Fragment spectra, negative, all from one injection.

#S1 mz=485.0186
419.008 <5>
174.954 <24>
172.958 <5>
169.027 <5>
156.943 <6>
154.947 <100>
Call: Reads as inorganic or metal-containing ion.

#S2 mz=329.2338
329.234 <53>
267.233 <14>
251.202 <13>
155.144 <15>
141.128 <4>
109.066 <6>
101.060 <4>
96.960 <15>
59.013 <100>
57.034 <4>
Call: Tentative composition C18H33O5-.
Peaks: 57.034 = C3H5O-; 59.013 = C2H3O2-; 101.060 = C5H9O2-; 109.066 = C7H9O-; 141.128 = C9H17O-; 155.144 = C10H19O-; 251.202 = C16H27O2- (loss of C2H6O3); 267.233 = C17H31O2- (loss of CH2O3); 329.234 = C18H33O5- (precursor)

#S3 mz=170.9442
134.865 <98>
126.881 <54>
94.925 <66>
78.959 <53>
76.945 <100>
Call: Reads as inorganic or metal-containing ion.

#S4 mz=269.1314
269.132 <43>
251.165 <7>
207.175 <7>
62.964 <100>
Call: Tentative composition C14H22O3P-. Class: Benzene and substituted derivatives.

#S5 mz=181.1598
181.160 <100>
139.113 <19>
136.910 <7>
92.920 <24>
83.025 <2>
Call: Ion C12H21O-, likely [M-H]- of C12H22O; structure open.

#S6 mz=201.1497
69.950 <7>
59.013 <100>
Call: Ion C11H21O3-, likely [M-H]- of C11H22O3; structure open.
Peaks: 59.013 = C2H3O2-
Possible structures for C11H22O3 [M-H]- (probability): 3S-hydroxy-undecanoic acid, CCCCCCCCC(O)CC(=O)O: 0.14; none of these: 0.86

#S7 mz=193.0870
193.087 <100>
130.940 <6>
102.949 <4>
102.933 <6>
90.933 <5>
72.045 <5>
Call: Tentative composition C11H13O3-.

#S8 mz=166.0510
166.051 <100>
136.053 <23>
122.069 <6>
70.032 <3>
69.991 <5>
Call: Ion C8H8NO3-, likely [M-H]- of C8H9NO3; structure open.

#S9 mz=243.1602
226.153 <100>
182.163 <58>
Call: Ion C13H23O4-, likely [M-H]- of C13H24O4; structure open. Much of the strong signal is not assigned to this ion.

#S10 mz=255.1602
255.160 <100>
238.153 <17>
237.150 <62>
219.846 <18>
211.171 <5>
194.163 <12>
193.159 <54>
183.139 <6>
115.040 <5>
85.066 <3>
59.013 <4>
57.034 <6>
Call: Ion C14H23O4-, likely [M-H]- of C14H24O4; structure open. Class: Fatty Acyls.
Peaks: 57.034 = C3H5O-; 59.013 = C2H3O2-; 85.066 = C5H9O-; 115.040 = C5H7O3-; 183.139 = C11H19O2- (loss of C3H4O2); 193.159 = C13H21O- (loss of CH2O3); 211.171 = C13H23O2- (loss of CO2); 237.150 = C14H21O3- (loss of H2O); 255.160 = C14H23O4- (precursor)

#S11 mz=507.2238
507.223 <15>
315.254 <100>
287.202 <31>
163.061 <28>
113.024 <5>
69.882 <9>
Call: Tentative composition C26H35O10-. Much of the strong signal is not assigned to this ion.

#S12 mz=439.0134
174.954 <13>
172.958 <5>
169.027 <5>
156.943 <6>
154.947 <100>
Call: Reads as inorganic or metal-containing ion.

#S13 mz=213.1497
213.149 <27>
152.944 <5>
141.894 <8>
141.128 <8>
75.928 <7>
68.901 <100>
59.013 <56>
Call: Ion C12H21O3-, likely [M-H]- of C12H22O3; structure open. Much of the strong signal is not assigned to this ion.

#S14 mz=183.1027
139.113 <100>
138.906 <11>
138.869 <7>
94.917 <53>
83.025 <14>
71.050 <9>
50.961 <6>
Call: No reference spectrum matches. No confident formula. Neutral losses: CO2 to 139.113.

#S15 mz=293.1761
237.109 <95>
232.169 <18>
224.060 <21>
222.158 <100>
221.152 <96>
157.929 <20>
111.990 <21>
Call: Ion C17H25O4-, likely [M-H]- of C17H26O4; structure open. Much of the strong signal is not assigned to this ion.

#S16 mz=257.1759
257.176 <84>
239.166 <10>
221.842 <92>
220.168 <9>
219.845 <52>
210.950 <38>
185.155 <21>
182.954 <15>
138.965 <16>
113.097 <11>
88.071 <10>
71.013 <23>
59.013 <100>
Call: The ion is C14H25O4-.
